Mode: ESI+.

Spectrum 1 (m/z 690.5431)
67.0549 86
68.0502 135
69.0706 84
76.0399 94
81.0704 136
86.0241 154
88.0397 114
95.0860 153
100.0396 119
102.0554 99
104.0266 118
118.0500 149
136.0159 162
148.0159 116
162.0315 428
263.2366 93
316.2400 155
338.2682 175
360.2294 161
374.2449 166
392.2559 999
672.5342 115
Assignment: Mass differences fit H2O to 672.5342. Small ions: 118.0500 C4H8NO3+, 102.0554 C4H8NO2+, 100.0396 C4H6NO2+, 95.0860 C7H11+, 88.0397 C3H6NO2+, 86.0241 C3H4NO2+, 81.0704 C6H9+, 76.0399 C2H6NO2+, 69.0706 C5H9+, 68.0502 C4H6N+, 67.0549 C5H7+. Tentative formulas, best first: C43H73NNaO4+ 0.12. Retention 15.6 min.

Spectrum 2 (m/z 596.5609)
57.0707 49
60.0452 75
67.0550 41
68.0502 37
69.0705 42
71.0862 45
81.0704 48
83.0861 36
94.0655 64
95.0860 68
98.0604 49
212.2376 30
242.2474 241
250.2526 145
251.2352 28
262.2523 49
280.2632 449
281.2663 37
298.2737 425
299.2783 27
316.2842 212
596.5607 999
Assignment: Ion formula probably C37H74NO4+. Retention 15.1 min.

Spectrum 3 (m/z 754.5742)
57.0343 177 C3H5O+
57.0707 415 C4H9+
67.0549 94 C5H7+
69.0705 67 C5H9+
71.0862 535 C5H11+
79.0547 57 C6H7+
81.0704 103 C6H9+
85.1017 402 C6H13+
91.0546 59 C7H7+
92.0209 59
93.0703 55 C7H9+
95.0861 90 C7H11+
97.1014 39
107.0858 39
109.1013 39
330.2787 42
337.2734 135
339.2895 40
418.3086 54 C22H45NO4P+
613.5551 999 C41H73O3+
614.5575 161
754.5722 42 precursor
Assignment: Ion formula probably C43H81NO7P+. Likely class: Glycerophospholipids. Estimated probability 0.88. Retention 15.4 min.

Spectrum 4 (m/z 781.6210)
57.0706 46 C4H9+
67.0549 66 C5H7+
69.0707 40 C5H9+
71.0737 60
71.0861 73 C5H11+
81.0705 81 C6H9+
83.0863 50 C6H11+
86.0969 595 C5H12N+
92.0216 59
95.0860 58 C7H11+
109.1017 40
124.9996 80
146.9816 463 C2H5NaO4P+
184.0731 999
236.2364 80 C14H31NNa+
262.2540 41 C18H32N+
264.2673 65 C16H35NNa+
598.5529 480
599.5572 97
639.5728 41
722.5479 204 C40H78NNaO6P+ (C3H9N lost)
781.6205 568 precursor
Assignment: Ion formula probably C43H87N2NaO6P+. Estimated probability 0.75. Retention 15.5 min.

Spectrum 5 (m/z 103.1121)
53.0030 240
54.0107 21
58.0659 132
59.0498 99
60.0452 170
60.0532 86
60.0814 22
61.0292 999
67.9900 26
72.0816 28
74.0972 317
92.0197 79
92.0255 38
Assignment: Small ions: 74.0972 C4H12N+, 59.0498 C3H7O+. Retention 15.3 min.

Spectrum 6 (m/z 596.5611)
57.0707 49 C4H9+
60.0452 106 C2H6NO+
67.0549 33 C5H7+
68.0502 47 C4H6N+
69.0706 46 C5H9+
71.0862 44 C5H11+
81.0704 41 C6H9+
83.0860 40 C6H11+
94.0656 66 C6H8N+
95.0859 69 C7H11+
97.1016 29 C7H13+
98.0603 53 C5H8NO+
109.1017 31 C8H13+
212.2368 39
242.2475 216
250.2526 154 C17H32N+
262.2527 52 C18H32N+
280.2632 390
298.2738 405 C18H36NO2+
299.2762 28
316.2841 211
596.5609 999 precursor
Assignment: Ion formula probably C37H74NO4+. Estimated probability 0.76. Retention 15.6 min.

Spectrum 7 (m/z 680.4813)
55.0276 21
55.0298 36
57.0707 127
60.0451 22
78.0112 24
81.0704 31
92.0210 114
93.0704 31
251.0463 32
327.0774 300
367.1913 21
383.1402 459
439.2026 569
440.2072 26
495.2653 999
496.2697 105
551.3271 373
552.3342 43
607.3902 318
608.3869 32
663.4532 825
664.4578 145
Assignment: The ion is C42H67NO4P+. Retention 15.3 min.

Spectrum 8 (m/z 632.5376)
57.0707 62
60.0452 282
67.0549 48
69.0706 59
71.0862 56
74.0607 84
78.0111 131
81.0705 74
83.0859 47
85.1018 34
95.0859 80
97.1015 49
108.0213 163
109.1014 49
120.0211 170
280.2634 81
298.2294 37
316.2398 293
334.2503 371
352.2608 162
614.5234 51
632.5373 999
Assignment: Small ions: 109.1014 C8H13+, 97.1015 C7H13+, 95.0859 C7H11+, 85.1018 C6H13+, 83.0859 C6H11+, 81.0705 C6H9+, 74.0607 C3H8NO+, 71.0862 C5H11+, 69.0706 C5H9+, 67.0549 C5H7+. Retention 15.2 min.

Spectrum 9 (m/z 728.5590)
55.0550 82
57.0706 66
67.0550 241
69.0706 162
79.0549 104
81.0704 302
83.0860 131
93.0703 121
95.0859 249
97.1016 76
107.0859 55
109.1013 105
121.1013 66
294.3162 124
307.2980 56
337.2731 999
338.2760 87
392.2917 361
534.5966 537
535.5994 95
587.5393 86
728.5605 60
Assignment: The ion is C41H79NO7P+. Retention 15.5 min.

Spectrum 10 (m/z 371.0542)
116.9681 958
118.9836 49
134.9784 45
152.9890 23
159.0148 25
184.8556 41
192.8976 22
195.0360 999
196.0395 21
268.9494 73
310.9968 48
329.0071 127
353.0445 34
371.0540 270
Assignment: Likely metal adduct ion. Estimated probability 0.78. Retention 15.3 min.

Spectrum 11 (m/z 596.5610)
57.0707 39 C4H9+
60.0452 57 C2H6NO+
67.0550 46 C5H7+
68.0502 33 C4H6N+
69.0706 41 C5H9+
71.0862 36 C5H11+
81.0704 52 C6H9+
83.0861 35 C6H11+
94.0656 53 C6H8N+
95.0860 59 C7H11+
98.0604 44 C5H8NO+
212.2372 31 C14H30N+
242.2475 264 C15H32NO+
250.2527 123 C17H32N+
251.2349 31
262.2527 57 C18H32N+
280.2632 455
281.2673 38
298.2738 405 C18H36NO2+
299.2782 31
316.2842 213
596.5609 999 precursor
Assignment: Ion formula probably C37H74NO4+. Estimated probability 0.76. Retention 15.3 min.

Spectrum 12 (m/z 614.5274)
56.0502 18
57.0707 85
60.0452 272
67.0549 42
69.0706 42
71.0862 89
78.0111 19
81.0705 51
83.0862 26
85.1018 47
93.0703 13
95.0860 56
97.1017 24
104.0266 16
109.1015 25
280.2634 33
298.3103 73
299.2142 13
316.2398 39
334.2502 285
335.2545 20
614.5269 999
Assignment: Small ions: 109.1015 C8H13+, 97.1017 C7H13+, 95.0860 C7H11+, 85.1018 C6H13+, 83.0862 C6H11+, 81.0705 C6H9+, 71.0862 C5H11+, 69.0706 C5H9+, 67.0549 C5H7+. Retention 15.5 min.

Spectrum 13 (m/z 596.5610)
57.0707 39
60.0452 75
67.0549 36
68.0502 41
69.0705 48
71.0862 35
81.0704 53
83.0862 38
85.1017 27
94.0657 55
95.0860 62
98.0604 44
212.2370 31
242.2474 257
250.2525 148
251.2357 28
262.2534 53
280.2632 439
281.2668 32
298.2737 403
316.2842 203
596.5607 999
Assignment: Ion formula probably C37H74NO4+. Retention 15.4 min.

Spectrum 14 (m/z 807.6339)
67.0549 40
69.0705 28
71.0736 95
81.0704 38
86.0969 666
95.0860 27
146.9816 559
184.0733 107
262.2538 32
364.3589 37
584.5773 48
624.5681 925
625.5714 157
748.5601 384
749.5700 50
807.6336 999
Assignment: The ion is C45H89N2NaO6P+. Retention 15.5 min.

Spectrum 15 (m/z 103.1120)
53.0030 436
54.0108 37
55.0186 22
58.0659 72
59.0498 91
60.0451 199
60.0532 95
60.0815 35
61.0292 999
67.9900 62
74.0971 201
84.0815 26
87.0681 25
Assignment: Small ions: 74.0971 C4H12N+, 59.0498 C3H7O+. Retention 15.5 min.

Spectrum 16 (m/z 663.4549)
55.0299 30
57.0707 201 C4H9+
91.0547 21
92.0230 69
147.1168 53 C11H15+
251.0453 55
283.2632 51
327.0777 504
340.2941 54
341.2982 26
383.1403 519
384.1440 21
439.1472 23
439.2031 584 C26H32O4P+
440.2057 61
495.2656 999 C30H40O4P+
496.2693 118
551.3292 348 C34H48O4P+
552.3257 40
607.3903 446
608.3925 76
663.4533 432 precursor
Assignment: [M+H]+ of C42H63O4P; probably Tris(2,4-di-tert-butylphenyl)phosphate, CC(C)(C)c1ccc(OP(=O)(Oc2ccc(C(C)(C)C)cc2C(C)(C)C)Oc2ccc(C(C)(C)C)cc2C(C)(C)C)c(C(C)(C)C)c1 or a near isomer. Likely class: Organic phosphoric acids and derivatives. Estimated probability 0.78. Retention 15.4 min.
Candidates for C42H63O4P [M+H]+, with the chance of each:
- Tris(2,4-di-tert-butylphenyl)phosphate, CC(C)(C)c1ccc(OP(=O)(Oc2ccc(C(C)(C)C)cc2C(C)(C)C)Oc2ccc(C(C)(C)C)cc2C(C)(C)C)c(C(C)(C)C)c1 0.30
- tris(3,5-ditert-butylphenyl) phosphate, CC(C)(C)c1cc(OP(=O)(Oc2cc(C(C)(C)C)cc(C(C)(C)C)c2)Oc2cc(C(C)(C)C)cc(C(C)(C)C)c2)cc(C(C)(C)C)c1 0.05
- tris[2-(2,4,4-trimethylpentan-2-yl)phenyl] phosphate, CC(C)(C)CC(C)(C)c1ccccc1OP(=O)(Oc1ccccc1C(C)(C)CC(C)(C)C)Oc1ccccc1C(C)(C)CC(C)(C)C 0.05
- something else 0.60

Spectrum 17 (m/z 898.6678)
86.0969 198 C5H12N+
124.9998 116 C2H6O4P+
184.0731 999 C5H15NO4P+
898.6672 120 precursor
Assignment: Ion C54H93NO7P+, likely [M+H-H2O]+ of C54H94NO8P; structure open. Estimated probability 0.77. Retention 15.5 min.

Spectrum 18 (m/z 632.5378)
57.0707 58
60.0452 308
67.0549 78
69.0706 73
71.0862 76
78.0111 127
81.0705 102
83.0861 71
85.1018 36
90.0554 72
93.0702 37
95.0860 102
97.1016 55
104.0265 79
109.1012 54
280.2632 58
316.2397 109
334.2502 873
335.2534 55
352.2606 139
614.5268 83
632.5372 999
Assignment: Small ions: 109.1012 C8H13+, 97.1016 C7H13+, 95.0860 C7H11+, 90.0554 C3H8NO2+, 83.0861 C6H11+, 81.0705 C6H9+, 71.0862 C5H11+, 69.0706 C5H9+, 67.0549 C5H7+. Retention 15.4 min.

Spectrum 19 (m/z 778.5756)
67.0549 279 C5H7+
69.0705 140 C5H9+
79.0548 269 C6H7+
81.0705 260 C6H9+
86.0969 119 C5H12N+
91.0547 260 C7H7+
93.0703 254 C7H9+
95.0859 213 C7H11+
105.0701 183 C8H9+
107.0857 111 C8H11+
119.0857 136 C9H11+
121.1014 121 C9H13+
124.9998 97 C2H6O4P+
131.0857 90 C10H11+
133.1010 80 C10H13+
184.0731 699 C5H15NO4P+
185.0761 113
294.3154 159 C20H40N+
387.2888 999
388.2903 93
392.2916 477
637.5493 107
Assignment: The ion is C45H81NO7P+. Likely class: Glycerophospholipids. Estimated probability 1.00. Retention 15.4 min.

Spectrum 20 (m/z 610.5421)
55.0550 113 C4H7+
57.0707 279 C4H9+
58.0660 149
67.0550 276 C5H7+
69.0706 277 C5H9+
71.0862 302 C5H11+
73.0475 103
81.0705 390 C6H9+
83.0861 258 C6H11+
85.1017 172 C6H13+
93.0703 106 C7H9+
95.0860 430 C7H11+
97.1016 152 C7H13+
109.1015 215 C8H13+
256.2624 115
280.2630 161
313.2734 999
337.2732 778
355.0699 181
575.5031 493 C37H67O4+ (H2O + NH3 lost)
576.5099 103
591.6628 229
Assignment: Ion formula probably C37H72NO5+. Estimated probability 0.80. Retention 15.6 min.

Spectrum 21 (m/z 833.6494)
67.0550 34
71.0735 104
81.0704 39
86.0969 735 C5H12N+
95.0858 22
116.9683 64
125.0002 49
146.9816 536 C2H5NaO4P+
184.0731 364
195.0359 111
237.0819 63
610.5939 58 C42H76NO+
650.5838 971
651.5870 184
774.5781 280 C44H82NNaO6P+ (C3H9N lost)
775.5756 79 C43H81N2NaO6P+ (C4H10 lost)
833.6500 999 precursor
Assignment: The ion is C47H91N2NaO6P+. Likely class: Sphingolipids. Estimated probability 0.99. Retention 15.4 min.

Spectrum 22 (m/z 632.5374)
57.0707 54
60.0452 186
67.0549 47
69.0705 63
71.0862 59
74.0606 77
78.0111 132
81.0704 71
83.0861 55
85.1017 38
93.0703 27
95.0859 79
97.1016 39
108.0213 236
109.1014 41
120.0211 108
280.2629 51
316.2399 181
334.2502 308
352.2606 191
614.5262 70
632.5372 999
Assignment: Small ions: 109.1014 C8H13+, 97.1016 C7H13+, 95.0859 C7H11+, 93.0703 C7H9+, 85.1017 C6H13+, 83.0861 C6H11+, 81.0704 C6H9+, 74.0606 C3H8NO+, 71.0862 C5H11+, 69.0705 C5H9+, 67.0549 C5H7+. Retention 15.5 min.

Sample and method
Organism or sample type: Homo sapiens
MS platform: Q-Exactive MS
Study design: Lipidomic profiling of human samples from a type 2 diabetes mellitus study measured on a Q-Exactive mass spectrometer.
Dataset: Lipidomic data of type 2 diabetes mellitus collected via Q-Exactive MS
